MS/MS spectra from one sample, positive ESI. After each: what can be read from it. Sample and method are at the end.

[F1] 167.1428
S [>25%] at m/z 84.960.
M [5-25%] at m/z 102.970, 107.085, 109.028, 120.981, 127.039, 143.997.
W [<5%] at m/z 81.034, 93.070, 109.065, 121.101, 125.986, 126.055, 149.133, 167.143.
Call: Composition C11H19O+; not identified further. A better scan would help confirm this. Some main peaks are unassigned, so the spectrum may be mixed. RT 3.2 min.

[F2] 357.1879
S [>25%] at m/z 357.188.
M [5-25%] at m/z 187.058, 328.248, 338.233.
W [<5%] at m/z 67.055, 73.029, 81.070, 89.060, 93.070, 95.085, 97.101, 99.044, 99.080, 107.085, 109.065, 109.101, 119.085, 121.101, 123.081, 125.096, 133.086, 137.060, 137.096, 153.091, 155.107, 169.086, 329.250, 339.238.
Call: Fragments with one fitting formula: 155.107 C9H15O2+, 137.096 C9H13O+, 133.086 C6H13O3+, 125.096 C8H13O+, 123.081 C8H11O+, 121.101 C9H13+, 119.085 C9H11+, 109.101 C8H13+, 109.065 C7H9O+, 107.085 C8H11+, 99.080 C6H11O+, 99.044 C5H7O2+, 97.101 C7H13+, 95.085 C7H11+, 93.070 C7H9+, 89.060 C4H9O2+, 81.070 C6H9+, 73.029 C3H5O2+, 67.055 C5H7+. Ranked ion formulas (unconfirmed): C16H30NaO7+, score 0.11. RT 3.3 min.

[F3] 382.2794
S [>25%] at m/z 89.060 [C4H9O2+], 133.086 [C6H13O3+], 177.112 [C8H17O4+], 197.154 [C12H21O2+].
M [5-25%] at m/z 67.055 [C5H7+], 69.070 [C5H9+], 81.070 [C6H9+], 83.086 [C6H11+], 93.070 [C7H9+], 95.049 [C6H7O+], 95.085 [C7H11+], 97.065 [C6H9O+], 99.044 [C5H7O2+], 99.080 [C6H11O+], 107.085 [C8H11+], 109.065 [C7H9O+], 109.101 [C8H13+], 119.085 [C9H11+], 121.101 [C9H13+], 123.080 [C8H11O+], 125.096 [C8H13O+], 127.112 [C8H15O+], 135.080 [C9H11O+], 135.117 [C10H15+], 149.096 [C10H13O+], 155.107 [C9H15O2+], 195.122 [C8H19O5+], 364.252.
Call: Likely formula C18H36O7 ([M+NH4]+, ion C18H40NO7+). Likely class: Fatty Acyls. (p = 0.88). RT 3.3 min.
Ranked candidates for C18H36O7 [M+NH4]+: O=C(CCCCCCCCCO)OCCOCCOCCOCCO (40%) | CCCCCC(O)CCCC(=O)OCCOCCOCCOCCO (in silico) (3%) | something else (57%)

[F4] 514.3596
S [>25%] at m/z 89.060 [C4H9O2+], 133.086 [C6H13O3+], 197.154 [C12H21O2+].
M [5-25%] at m/z 99.044 [C5H7O2+], 135.117 [C10H15+], 177.112 [C8H17O4+], 198.157.
W [<5%] at m/z 69.070, 87.044, 93.070, 97.065, 107.086, 327.201, 479.323.
Call: Ion formula probably C24H52NO10+. A better scan would help confirm this. (p = 0.51). RT 3.3 min.
Ranked candidates for C24H48O10 [M+NH4]+: CC(O)COC(C)COC(C)COC(C)COC(C)COC(C)COC(C)COC(C)C(=O)O (in silico) (7%) | CC(O)COC(C)COC(C)COC(C)C(=O)OC(C)COC(C)COC(C)COC(C)CO (4%) | something else (89%)

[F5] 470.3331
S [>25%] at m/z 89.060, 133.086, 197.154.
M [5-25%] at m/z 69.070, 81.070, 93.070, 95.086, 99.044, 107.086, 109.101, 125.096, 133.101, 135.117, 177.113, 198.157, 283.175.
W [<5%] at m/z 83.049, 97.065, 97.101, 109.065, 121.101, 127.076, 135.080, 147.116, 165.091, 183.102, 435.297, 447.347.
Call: Fragments with one fitting formula: 135.117 C10H15+, 133.101 C10H13+, 133.086 C6H13O3+, 125.096 C8H13O+, 109.101 C8H13+, 107.086 C8H11+, 99.044 C5H7O2+, 95.086 C7H11+, 93.070 C7H9+, 89.060 C4H9O2+, 81.070 C6H9+, 69.070 C5H9+. Often a marker: 133.086 (polyethylene glycol unit), 89.060 (polyethylene glycol unit); isomers are possible. RT 3.3 min.

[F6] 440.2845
S [>25%] at m/z 103.039 [C4H7O3+], 197.154 [C12H21O2+].
M [5-25%] at m/z 69.070 [C5H9+], 81.070 [C6H9+], 83.086 [C6H11+], 87.044 [C4H7O2+], 89.060 [C4H9O2+], 93.070 [C7H9+], 95.049 [C6H7O+], 95.086 [C7H11+], 97.065 [C6H9O+], 99.044 [C5H7O2+], 107.085 [C8H11+], 109.065 [C7H9O+], 109.101 [C8H13+], 111.080 [C7H11O+], 119.085 [C9H11+], 121.101 [C9H13+], 123.080 [C8H11O+], 125.096 [C8H13O+], 133.086 [C6H13O3+], 133.101 [C10H13+], 135.080 [C9H11O+], 135.117 [C10H15+], 147.065 [C6H11O4+], 149.096 [C10H13O+], 153.091 [C9H13O2+], 163.112 [C11H15O+].
Call: Likely formula C20H38O9 ([M+NH4]+, ion C20H42NO9+). (p = 0.77). RT 3.3 min.

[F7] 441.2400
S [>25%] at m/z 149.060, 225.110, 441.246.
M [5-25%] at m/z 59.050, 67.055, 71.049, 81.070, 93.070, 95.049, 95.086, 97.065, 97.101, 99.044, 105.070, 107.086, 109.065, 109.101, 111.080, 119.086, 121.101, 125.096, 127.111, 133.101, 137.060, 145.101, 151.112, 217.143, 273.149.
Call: Fragments with one fitting formula: 151.112 C10H15O+, 145.101 C11H13+, 133.101 C10H13+, 127.111 C8H15O+, 125.096 C8H13O+, 121.101 C9H13+, 119.086 C9H11+, 111.080 C7H11O+, 109.101 C8H13+, 109.065 C7H9O+, 107.086 C8H11+, 105.070 C8H9+, 99.044 C5H7O2+, 97.101 C7H13+, 97.065 C6H9O+, 95.086 C7H11+, 95.049 C6H7O+, 93.070 C7H9+, 81.070 C6H9+, 71.049 C4H7O+, 67.055 C5H7+, 59.050 C3H7O+. RT 3.5 min.

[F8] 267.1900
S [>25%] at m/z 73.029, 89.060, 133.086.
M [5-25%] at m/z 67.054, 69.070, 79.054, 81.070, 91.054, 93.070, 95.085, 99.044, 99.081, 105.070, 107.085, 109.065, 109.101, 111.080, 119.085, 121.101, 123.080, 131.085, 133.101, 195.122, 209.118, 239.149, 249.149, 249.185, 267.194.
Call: Fragments with one fitting formula: 133.101 C10H13+, 133.086 C6H13O3+, 121.101 C9H13+, 119.085 C9H11+, 109.101 C8H13+, 107.085 C8H11+, 105.070 C8H9+, 95.085 C7H11+, 93.070 C7H9+, 91.054 C7H7+, 89.060 C4H9O2+, 81.070 C6H9+, 79.054 C6H7+, 69.070 C5H9+, 67.054 C5H7+. Often a marker: 133.086 (polyethylene glycol unit), 89.060 (polyethylene glycol unit); isomers are possible. RT 3.6 min.

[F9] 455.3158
S [>25%] at m/z 69.070 [C5H9+], 81.070 [C6H9+], 89.060, 93.070 [C7H9+], 95.086 [C7H11+], 105.070 [C8H9+], 107.086 [C8H11+], 109.101 [C8H13+], 119.086 [C9H11+], 121.101 [C9H13+], 133.086, 133.101 [C10H13+], 135.080 [C9H11O+], 135.117 [C10H15+], 145.101 [C11H13+], 147.117 [C11H15+], 149.133 [C11H17+], 159.117 [C12H15+], 161.133 [C12H17+], 173.133 [C13H17+], 175.148 [C13H19+], 177.164 [C13H21+], 185.132 [C14H17+], 187.148 [C14H19+], 189.164 [C14H21+], 203.180 [C15H23+], 205.158 [C14H21O+], 455.317 [C29H43O4+ precursor].
Call: Likely formula C29H42O4 ([M+H]+, ion C29H43O4+). (p = 0.84). RT 3.7 min.

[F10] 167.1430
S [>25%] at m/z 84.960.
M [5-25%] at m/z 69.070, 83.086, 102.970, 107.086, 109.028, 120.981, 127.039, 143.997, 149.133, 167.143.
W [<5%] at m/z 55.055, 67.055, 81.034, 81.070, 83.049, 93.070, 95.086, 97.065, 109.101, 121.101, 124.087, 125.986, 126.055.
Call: Composition C11H19O+; not identified further. Some main peaks are unassigned, so the spectrum may be mixed. RT 3.8 min.

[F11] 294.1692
S [>25%] at m/z 196.097 [C10H14NO3+ (loss of C6H10O)], 294.170 [C16H24NO4+ precursor].
M [5-25%] at m/z 71.086 [C5H11+], 167.058.
W [<5%] at m/z 67.055, 69.070, 81.070 [C6H9+], 93.070, 95.049, 95.086 [C7H11+], 99.080 [C6H11O+], 105.070, 107.086, 109.101, 119.085, 121.101, 123.081, 125.096, 133.101, 135.117, 151.112 [C10H15O+], 164.071, 166.050 [C8H8NO3+], 180.066 [C9H10NO3+], 197.100, 248.201, 275.200, 277.216.
Call: Ion formula probably C16H24NO4+. (p = 0.77). RT 3.8 min.

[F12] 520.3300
S [>25%] at m/z 149.060 [C9H9O2+].
M [5-25%] at m/z 89.060 [C4H9O2+], 99.044 [C5H7O2+], 105.034 [C7H5O+], 133.086 [C6H13O3+], 150.063, 193.086 [C11H13O3+].
W [<5%] at m/z 59.050, 163.076, 184.074, 337.128.
Call: Tentatively undecaethylene glycol, OCCOCCOCCOCCOCCOCCOCCOCCOCCOCCOCCO (C22H46O12, [M+NH4]+). A better scan would help confirm this. (p = 0.51). RT 4.1 min.
Ranked candidates for C22H46O12 [M+NH4]+: undecaethylene glycol, OCCOCCOCCOCCOCCOCCOCCOCCOCCOCCOCCO (51%) | something else (49%)

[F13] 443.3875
S [>25%] at m/z 73.029 [C3H5O2+], 89.060, 133.086.
M [5-25%] at m/z 55.055 [C4H7+], 81.070 [C6H9+], 83.086 [C6H11+], 85.065 [C5H9O+], 93.070 [C7H9+], 95.086 [C7H11+], 97.101 [C7H13+], 98.984, 99.044 [C5H7O2+], 107.086 [C8H11+], 109.101 [C8H13+], 119.086 [C9H11+], 121.101 [C9H13+], 125.096 [C8H13O+], 133.101 [C10H13+], 147.117 [C11H15+], 149.096 [C10H13O+], 155.011, 175.112 [C12H15O+], 177.112, 193.122 [C12H17O2+], 203.128, 211.132, 217.143, 425.382.
Call: Likely formula C30H50O2 ([M+H]+, ion C30H51O2+). (p = 0.82). RT 4.2 min.
Ranked candidates for C30H50O2 [M+H]+: 4,4-Dimethyl-14a-formyl-5a-cholesta-8-en-3b-ol, CC(C)CCCC(C)C1CCC2(C=O)C3=C(CCC12C)C1(C)CCC(O)C(C)(C)C1CC3 (6%) | CC(CC=CC(C)(C)O)C1CCC2(C)C3CCC4C(C)(C)C(O)CCC45CC35CCC12C (5%) | something else (89%)

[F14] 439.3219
S [>25%] at m/z 71.086 [C5H11+], 81.070 [C6H9+], 87.044 [C4H7O2+], 89.060, 93.070 [C7H9+], 95.086 [C7H11+], 107.086 [C8H11+], 109.101 [C8H13+], 119.086 [C9H11+], 121.101 [C9H13+], 125.096 [C8H13O+], 133.086, 133.101 [C10H13+], 145.101 [C11H13+], 147.117 [C11H15+], 149.133 [C11H17+], 159.117 [C12H15+], 161.133 [C12H17+], 173.133 [C13H17+], 187.148 [C14H19+], 189.164 [C14H21+], 219.138 [C14H19O2+], 233.153 [C15H21O2+].
M [5-25%] at m/z 69.070 [C5H9+], 135.117 [C10H15+], 393.316 [C28H41O+ (loss of CH2O2)], 398.202, 439.320 [C29H43O3+ precursor].
Call: Ion formula probably C29H43O3+. (p = 0.78). RT 4.4 min.

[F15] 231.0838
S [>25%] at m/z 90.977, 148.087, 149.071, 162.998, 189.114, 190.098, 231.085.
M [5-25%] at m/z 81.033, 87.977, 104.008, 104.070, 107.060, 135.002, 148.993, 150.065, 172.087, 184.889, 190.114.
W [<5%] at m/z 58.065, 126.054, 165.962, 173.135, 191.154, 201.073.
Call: Fragments with one fitting formula: 172.087 C10H10N3+, 148.087 C8H10N3+, 107.060 C6H7N2+, 81.033 C5H5O+. RT 8.1 min.

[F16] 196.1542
S [>25%] at m/z 73.029 [C3H5O2+], 89.060 [C4H9O2+].
M [5-25%] at m/z 90.063, 107.070 [C4H11O3+ (loss of C4H11NO)], 133.086 [C6H13O3+ (loss of C2H9NO)], 151.096 [C6H15O4+ (loss of C2H7N)].
W [<5%] at m/z 113.964, 126.972, 131.951, 134.089, 149.962, 172.977.
Call: Likely 2-[2-(2-Ethoxyethoxy)ethoxy]ethanol, CCOCCOCCOCCO or a close isomer (C8H18O4, [M+NH4]+). Likely class: Organooxygen compounds. (p = 0.78). RT 9.5 min.
Ranked candidates for C8H18O4 [M+NH4]+: 2-[2-(2-Ethoxyethoxy)ethoxy]ethanol, CCOCCOCCOCCO (40%) | something else (60%)

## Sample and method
Source given for the study: environmental samples
Acquired on: Q Exactive
Preparation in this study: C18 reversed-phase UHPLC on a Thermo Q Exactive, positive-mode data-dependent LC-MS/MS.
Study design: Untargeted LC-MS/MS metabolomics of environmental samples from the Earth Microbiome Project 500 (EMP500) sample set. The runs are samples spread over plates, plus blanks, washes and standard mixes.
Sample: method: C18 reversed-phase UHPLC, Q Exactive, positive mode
Title: EMP 500 Metabolomics
Tags: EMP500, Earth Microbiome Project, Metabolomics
